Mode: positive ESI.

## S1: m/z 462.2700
big peaks (>40%) | 462.2674 [precursor] 337.2525 [C24H33O+] 209.1331 [C16H17+] 126.0220 [C2H8NO3S+]
mid-size peaks (10-40%) | 319.2424 [C24H31+] 227.1428 [C16H19O+] 213.1641 [C16H21+] 208.0640 [C7H14NO4S+] 199.1476 [C15H19+] 159.1172 [C12H15+]
Annotation: Ion formula probably C26H40NO4S+. Confidence 0.64. It comes off at 4.7 min.

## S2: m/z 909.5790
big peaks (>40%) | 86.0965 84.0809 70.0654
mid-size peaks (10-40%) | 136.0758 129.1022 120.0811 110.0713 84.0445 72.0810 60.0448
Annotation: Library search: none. No formula scored well. By mass alone: 136.0758 C8H10NO+, 129.1022 C6H13N2O+, 120.0811 C8H10N+, 110.0713 C5H8N3+, 86.0965 C5H12N+, 84.0809 C5H10N+, 84.0445 C4H6NO+, 72.0810 C4H10N+, 70.0654 C4H8N+, 60.0448 C2H6NO+. Possible markers: 136.0758 (tyrosine immonium), 120.0811 (phenylalanine immonium), 110.0713 (histidine immonium). It comes off at 4.6 min.

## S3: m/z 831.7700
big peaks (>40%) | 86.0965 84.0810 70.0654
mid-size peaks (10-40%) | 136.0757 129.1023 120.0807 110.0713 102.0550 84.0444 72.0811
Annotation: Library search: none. No formula scored well. By mass alone: 136.0757 C8H10NO+, 129.1023 C6H13N2O+, 120.0807 C8H10N+, 110.0713 C5H8N3+, 102.0550 C4H8NO2+, 86.0965 C5H12N+, 84.0810 C5H10N+, 84.0444 C4H6NO+, 72.0811 C4H10N+, 70.0654 C4H8N+. Possible markers: 136.0757 (tyrosine immonium), 120.0807 (phenylalanine immonium), 110.0713 (histidine immonium). It comes off at 3.9 min.

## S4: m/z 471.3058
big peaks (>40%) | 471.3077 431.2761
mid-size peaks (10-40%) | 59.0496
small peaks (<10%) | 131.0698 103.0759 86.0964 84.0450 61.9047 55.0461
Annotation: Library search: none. Ranked ion formulas (unconfirmed): C24H43N2O7+ (84% of fragment height). Under C24H43N2O7+: fragments: 431.2761 C21H39N2O7+, 131.0698 C6H11O3+, 103.0759 C5H11O2+, 86.0964 C5H12N+, 84.0450 C4H6NO+, 59.0496 C3H7O+. It comes off at 4.4 min.

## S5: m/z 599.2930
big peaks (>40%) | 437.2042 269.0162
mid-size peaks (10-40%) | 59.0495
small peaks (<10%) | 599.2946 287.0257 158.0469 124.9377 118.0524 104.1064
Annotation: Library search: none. No formula scored well. By mass alone: 104.1064 C5H14NO+, 59.0495 C3H7O+. It comes off at 7.7 min.

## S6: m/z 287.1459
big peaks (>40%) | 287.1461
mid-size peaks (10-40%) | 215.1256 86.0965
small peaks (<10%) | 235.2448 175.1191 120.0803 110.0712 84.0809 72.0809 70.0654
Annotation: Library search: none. Ranked ion formulas (unconfirmed): C10H19N6O4+ (79% of fragment height). By mass alone: 110.0712 C5H8N3+, 86.0965 C5H12N+, 84.0809 C5H10N+, 72.0809 C4H10N+, 70.0654 C4H8N+. Possible markers: 86.0965 (leucine or isoleucine immonium), 70.0654 (proline immonium). It comes off at 2.9 min.

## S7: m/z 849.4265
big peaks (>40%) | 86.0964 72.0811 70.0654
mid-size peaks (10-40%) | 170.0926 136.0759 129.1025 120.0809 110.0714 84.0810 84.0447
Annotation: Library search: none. No formula scored well. By mass alone: 136.0759 C8H10NO+, 129.1025 C6H13N2O+, 120.0809 C8H10N+, 110.0714 C5H8N3+, 86.0964 C5H12N+, 84.0810 C5H10N+, 84.0447 C4H6NO+, 72.0811 C4H10N+, 70.0654 C4H8N+. Possible markers: 136.0759 (tyrosine immonium), 120.0809 (phenylalanine immonium), 110.0714 (histidine immonium). It comes off at 4.2 min.

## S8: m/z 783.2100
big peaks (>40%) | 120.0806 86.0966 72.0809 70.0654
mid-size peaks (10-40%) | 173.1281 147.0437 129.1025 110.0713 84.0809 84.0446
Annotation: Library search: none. No formula scored well. By mass alone: 129.1025 C6H13N2O+, 120.0806 C8H10N+, 110.0713 C5H8N3+, 86.0966 C5H12N+, 84.0809 C5H10N+, 84.0446 C4H6NO+, 72.0809 C4H10N+, 70.0654 C4H8N+. Possible markers: 120.0806 (phenylalanine immonium), 110.0713 (histidine immonium), 86.0966 (leucine or isoleucine immonium). It comes off at 4.2 min.

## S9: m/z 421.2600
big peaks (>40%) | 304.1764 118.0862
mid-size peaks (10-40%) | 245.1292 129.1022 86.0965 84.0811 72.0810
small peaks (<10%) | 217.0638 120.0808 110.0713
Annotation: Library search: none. No formula scored well. By mass alone: 129.1022 C6H13N2O+, 120.0808 C8H10N+, 118.0862 C5H12NO2+, 110.0713 C5H8N3+, 86.0965 C5H12N+, 84.0811 C5H10N+, 72.0810 C4H10N+. Possible markers: 86.0965 (leucine or isoleucine immonium). It comes off at 0.8 min.

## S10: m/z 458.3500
big peaks (>40%) | 458.3477 [precursor] 85.0286 [C4H5O2+]
mid-size peaks (10-40%) | 60.0813 [C3H10N+]
small peaks (<10%) | 315.2534 [C18H35O4+] 121.1008 [C9H13+] 114.9670 109.1012 [C8H13+] 109.0040 95.0857 [C7H11+]
Annotation: Tentatively the lipid CAR 18:1;O2 (C25H47NO6, [M+H]+). Confidence 0.52. It comes off at 5.4 min.

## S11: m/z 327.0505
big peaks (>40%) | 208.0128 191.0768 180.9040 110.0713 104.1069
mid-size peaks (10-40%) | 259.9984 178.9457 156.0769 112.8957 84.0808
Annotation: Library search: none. No formula scored well. By mass alone: 156.0769 C6H10N3O2+, 110.0713 C5H8N3+, 104.1069 C5H14NO+, 84.0808 C5H10N+. Possible markers: 110.0713 (histidine immonium), 104.1069 (choline), 84.0808 (lysine or pipecolate immonium). It comes off at 0.2 min.

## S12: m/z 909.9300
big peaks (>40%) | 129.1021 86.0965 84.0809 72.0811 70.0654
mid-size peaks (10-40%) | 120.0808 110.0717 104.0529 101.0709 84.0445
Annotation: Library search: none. No formula scored well. By mass alone: 129.1021 C6H13N2O+, 120.0808 C8H10N+, 101.0709 C4H9N2O+, 86.0965 C5H12N+, 84.0809 C5H10N+, 84.0445 C4H6NO+, 72.0811 C4H10N+, 70.0654 C4H8N+. Possible markers: 120.0808 (phenylalanine immonium), 86.0965 (leucine or isoleucine immonium), 84.0809 (lysine or pipecolate immonium). It comes off at 4.0 min.

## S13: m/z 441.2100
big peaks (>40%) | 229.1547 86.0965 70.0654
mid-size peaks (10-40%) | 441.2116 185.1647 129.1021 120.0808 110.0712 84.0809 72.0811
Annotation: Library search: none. No formula scored well. By mass alone: 129.1021 C6H13N2O+, 120.0808 C8H10N+, 110.0712 C5H8N3+, 86.0965 C5H12N+, 84.0809 C5H10N+, 72.0811 C4H10N+, 70.0654 C4H8N+. Possible markers: 120.0808 (phenylalanine immonium), 86.0965 (leucine or isoleucine immonium), 70.0654 (proline immonium). It comes off at 3.0 min.

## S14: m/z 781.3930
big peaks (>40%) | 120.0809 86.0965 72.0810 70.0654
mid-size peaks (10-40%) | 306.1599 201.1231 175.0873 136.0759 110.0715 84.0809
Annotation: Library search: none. No formula scored well. By mass alone: 136.0759 C8H10NO+, 120.0809 C8H10N+, 110.0715 C5H8N3+, 86.0965 C5H12N+, 84.0809 C5H10N+, 72.0810 C4H10N+, 70.0654 C4H8N+. Possible markers: 136.0759 (tyrosine immonium), 120.0809 (phenylalanine immonium), 110.0715 (histidine immonium). It comes off at 3.5 min.

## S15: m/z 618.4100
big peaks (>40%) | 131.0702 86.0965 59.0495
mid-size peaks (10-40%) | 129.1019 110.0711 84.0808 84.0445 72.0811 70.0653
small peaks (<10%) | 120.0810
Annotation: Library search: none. Ranked ion formulas (unconfirmed): C34H56N3O7+ (77% of fragment height). By mass alone: 131.0702 C6H11O3+, 120.0810 C8H10N+, 110.0711 C5H8N3+, 86.0965 C5H12N+, 84.0808 C5H10N+, 84.0445 C4H6NO+, 72.0811 C4H10N+, 70.0653 C4H8N+, 59.0495 C3H7O+. Possible markers: 86.0965 (leucine or isoleucine immonium), 84.0808 (lysine or pipecolate immonium), 70.0653 (proline immonium). It comes off at 4.2 min.

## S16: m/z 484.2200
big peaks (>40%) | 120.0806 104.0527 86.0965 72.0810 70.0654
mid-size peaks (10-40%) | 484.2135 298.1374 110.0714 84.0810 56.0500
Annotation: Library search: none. No formula scored well. By mass alone: 120.0806 C8H10N+, 110.0714 C5H8N3+, 86.0965 C5H12N+, 84.0810 C5H10N+, 72.0810 C4H10N+, 70.0654 C4H8N+, 56.0500 C3H6N+. Possible markers: 120.0806 (phenylalanine immonium), 110.0714 (histidine immonium), 86.0965 (leucine or isoleucine immonium). It comes off at 3.0 min.

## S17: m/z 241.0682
big peaks (>40%) | 241.0686 [precursor] 181.0471 [C7H10NaO4+ (loss of C2H4O2)] 90.9766
mid-size peaks (10-40%) | 208.8833 198.2216 159.0653 [C7H11O4+ (loss of C2H3NaO2)] 97.1012 69.0701 [C5H9+] 60.0448 55.0547 [C4H7+]
Annotation: Ion C9H14NaO6+, likely [M+Na]+ of C9H14O6; structure open. Confidence 0.86. It comes off at 11.8 min.
Chance of each structure for C9H14O6 [M+Na]+: triacetin, CC(=O)OCC(COC(C)=O)OC(C)=O (34%); not listed (66%)

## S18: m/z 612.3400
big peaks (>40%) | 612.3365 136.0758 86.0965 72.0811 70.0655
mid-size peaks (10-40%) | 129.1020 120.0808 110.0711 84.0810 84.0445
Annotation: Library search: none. No formula scored well. By mass alone: 136.0758 C8H10NO+, 120.0808 C8H10N+, 110.0711 C5H8N3+, 86.0965 C5H12N+, 84.0810 C5H10N+, 84.0445 C4H6NO+, 72.0811 C4H10N+, 70.0655 C4H8N+. Possible markers: 136.0758 (tyrosine immonium), 120.0808 (phenylalanine immonium), 110.0711 (histidine immonium). It comes off at 3.0 min.

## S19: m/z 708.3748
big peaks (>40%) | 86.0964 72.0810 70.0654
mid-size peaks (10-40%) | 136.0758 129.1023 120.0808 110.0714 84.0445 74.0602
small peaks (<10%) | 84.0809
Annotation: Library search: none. No formula scored well. By mass alone: 136.0758 C8H10NO+, 129.1023 C6H13N2O+, 120.0808 C8H10N+, 110.0714 C5H8N3+, 86.0964 C5H12N+, 84.0809 C5H10N+, 84.0445 C4H6NO+, 74.0602 C3H8NO+, 72.0810 C4H10N+, 70.0654 C4H8N+. Possible markers: 136.0758 (tyrosine immonium), 120.0808 (phenylalanine immonium), 110.0714 (histidine immonium). It comes off at 3.2 min.

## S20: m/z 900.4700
big peaks (>40%) | 86.0965 [C5H12N+] 70.0653 [C4H8N+]
mid-size peaks (10-40%) | 136.0756 [C8H10NO+] 129.1023 [C6H13N2O+] 120.0806 [C8H10N+] 110.0711 [C5H8N3+] 84.0808 [C5H10N+] 72.0811 [C4H10N+]
small peaks (<10%) | 882.4590 [C44H64N7O12+ (loss of H2O)] 84.0444 [C4H6NO+]
Annotation: Ion formula probably C44H66N7O13+. This ion alone may not settle the call. Confidence 0.67. It comes off at 3.8 min.

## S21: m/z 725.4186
big peaks (>40%) | 86.0965 [C5H12N+] 70.0654 [C4H8N+]
mid-size peaks (10-40%) | 725.4161 [precursor] 426.1949 [C13H28N7O9+] 136.0760 [C8H10NO+] 120.0807 [C8H10N+] 110.0713 [C5H8N3+] 84.0810 [C5H10N+] 84.0445 [C4H6NO+] 72.0812 [C4H10N+]
Annotation: Ion formula probably C33H57N8O10+. This ion alone may not settle the call. Confidence 0.74. It comes off at 3.5 min.

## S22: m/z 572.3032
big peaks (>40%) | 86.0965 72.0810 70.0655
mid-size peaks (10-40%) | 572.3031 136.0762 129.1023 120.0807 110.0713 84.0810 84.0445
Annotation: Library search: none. No formula scored well. By mass alone: 136.0762 C8H10NO+, 129.1023 C6H13N2O+, 120.0807 C8H10N+, 110.0713 C5H8N3+, 86.0965 C5H12N+, 84.0810 C5H10N+, 84.0445 C4H6NO+, 72.0810 C4H10N+, 70.0655 C4H8N+. Possible markers: 120.0807 (phenylalanine immonium), 110.0713 (histidine immonium), 86.0965 (leucine or isoleucine immonium). It comes off at 3.0 min.

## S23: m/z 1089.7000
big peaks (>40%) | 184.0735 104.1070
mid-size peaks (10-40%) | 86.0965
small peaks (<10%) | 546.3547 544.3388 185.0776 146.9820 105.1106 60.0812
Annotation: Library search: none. No formula scored well. By mass alone: 104.1070 C5H14NO+, 86.0965 C5H12N+. Possible markers: 104.1070 (choline). It comes off at 6.1 min.

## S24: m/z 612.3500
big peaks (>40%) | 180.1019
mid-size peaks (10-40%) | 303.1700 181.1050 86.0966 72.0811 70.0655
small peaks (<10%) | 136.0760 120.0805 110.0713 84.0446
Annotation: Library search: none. No formula scored well. By mass alone: 86.0966 C5H12N+, 72.0811 C4H10N+, 70.0655 C4H8N+. Possible markers: 86.0966 (leucine or isoleucine immonium), 70.0655 (proline immonium). It comes off at 4.2 min.

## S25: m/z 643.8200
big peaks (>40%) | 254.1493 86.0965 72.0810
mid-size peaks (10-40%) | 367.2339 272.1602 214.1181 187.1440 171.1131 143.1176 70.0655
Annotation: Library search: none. No formula scored well. By mass alone: 171.1131 C8H15N2O2+, 86.0965 C5H12N+, 72.0810 C4H10N+, 70.0655 C4H8N+. Possible markers: 86.0965 (leucine or isoleucine immonium), 70.0655 (proline immonium). It comes off at 2.7 min.

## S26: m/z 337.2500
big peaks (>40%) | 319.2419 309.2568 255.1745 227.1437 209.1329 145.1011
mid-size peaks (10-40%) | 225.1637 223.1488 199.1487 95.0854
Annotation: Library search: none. No formula scored well. By mass alone: 145.1011 C11H13+, 95.0854 C7H11+. It comes off at 5.3 min.

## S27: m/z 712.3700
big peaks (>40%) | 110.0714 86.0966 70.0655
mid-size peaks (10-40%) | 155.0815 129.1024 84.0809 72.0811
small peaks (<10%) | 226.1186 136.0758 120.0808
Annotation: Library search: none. No formula scored well. By mass alone: 155.0815 C7H11N2O2+, 136.0758 C8H10NO+, 129.1024 C6H13N2O+, 120.0808 C8H10N+, 110.0714 C5H8N3+, 86.0966 C5H12N+, 84.0809 C5H10N+, 72.0811 C4H10N+, 70.0655 C4H8N+. Possible markers: 110.0714 (histidine immonium), 86.0966 (leucine or isoleucine immonium), 70.0655 (proline immonium). It comes off at 4.5 min.

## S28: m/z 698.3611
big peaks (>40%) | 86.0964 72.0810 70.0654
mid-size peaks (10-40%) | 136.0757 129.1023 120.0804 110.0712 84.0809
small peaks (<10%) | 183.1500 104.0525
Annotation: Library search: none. No formula scored well. By mass alone: 136.0757 C8H10NO+, 129.1023 C6H13N2O+, 120.0804 C8H10N+, 110.0712 C5H8N3+, 86.0964 C5H12N+, 84.0809 C5H10N+, 72.0810 C4H10N+, 70.0654 C4H8N+. Possible markers: 120.0804 (phenylalanine immonium), 110.0712 (histidine immonium), 86.0964 (leucine or isoleucine immonium). It comes off at 3.7 min.

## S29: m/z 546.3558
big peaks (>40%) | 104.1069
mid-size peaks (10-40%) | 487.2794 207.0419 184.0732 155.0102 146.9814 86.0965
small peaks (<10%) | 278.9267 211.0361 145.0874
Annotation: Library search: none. No formula scored well. By mass alone: 104.1069 C5H14NO+, 86.0965 C5H12N+. Possible markers: 104.1069 (choline). It comes off at 7.4 min.

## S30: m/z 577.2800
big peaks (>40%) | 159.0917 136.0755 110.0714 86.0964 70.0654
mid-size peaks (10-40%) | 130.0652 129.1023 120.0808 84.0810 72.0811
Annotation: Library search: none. No formula scored well. By mass alone: 159.0917 C10H11N2+, 136.0755 C8H10NO+, 130.0652 C9H8N+, 129.1023 C6H13N2O+, 120.0808 C8H10N+, 110.0714 C5H8N3+, 86.0964 C5H12N+, 84.0810 C5H10N+, 72.0811 C4H10N+, 70.0654 C4H8N+. Possible markers: 159.0917 (tryptophan immonium), 136.0755 (tyrosine immonium), 130.0652 (indole methylene). It comes off at 4.2 min.

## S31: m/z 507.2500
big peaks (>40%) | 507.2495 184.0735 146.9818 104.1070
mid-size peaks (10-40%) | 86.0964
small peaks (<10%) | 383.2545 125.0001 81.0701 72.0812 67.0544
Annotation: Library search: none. No formula scored well. By mass alone: 104.1070 C5H14NO+, 86.0964 C5H12N+, 81.0701 C6H9+. Possible markers: 104.1070 (choline). It comes off at 6.0 min.

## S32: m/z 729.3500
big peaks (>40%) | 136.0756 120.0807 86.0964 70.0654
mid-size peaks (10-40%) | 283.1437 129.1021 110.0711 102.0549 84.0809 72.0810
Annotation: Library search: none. No formula scored well. By mass alone: 136.0756 C8H10NO+, 129.1021 C6H13N2O+, 120.0807 C8H10N+, 110.0711 C5H8N3+, 102.0549 C4H8NO2+, 86.0964 C5H12N+, 84.0809 C5H10N+, 72.0810 C4H10N+, 70.0654 C4H8N+. Possible markers: 136.0756 (tyrosine immonium), 120.0807 (phenylalanine immonium), 110.0711 (histidine immonium). It comes off at 3.1 min.

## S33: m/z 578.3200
big peaks (>40%) | 86.0965 [C5H12N+] 72.0810 [C4H10N+] 70.0655 [C4H8N+]
mid-size peaks (10-40%) | 169.1337 [C9H17N2O+] 141.1022 [C7H13N2O+] 129.1020 [C6H13N2O+] 120.0808 [C8H10N+] 110.0713 [C5H8N3+] 84.0810 [C5H10N+] 84.0445 [C4H6NO+]
Annotation: Ion formula probably C25H48N5O8S+. This ion alone may not settle the call. Confidence 0.89. It comes off at 3.0 min.

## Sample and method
Source: Mus musculus
Mass spectrometer: Q Exactive
Preparation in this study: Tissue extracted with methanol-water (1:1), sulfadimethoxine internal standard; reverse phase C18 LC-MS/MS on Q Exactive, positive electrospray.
Material: caecum
Method: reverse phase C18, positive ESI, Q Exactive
Extract: methanol-water (1:1)
Project: ABX 3D Mouse Plates 1-16
MassIVE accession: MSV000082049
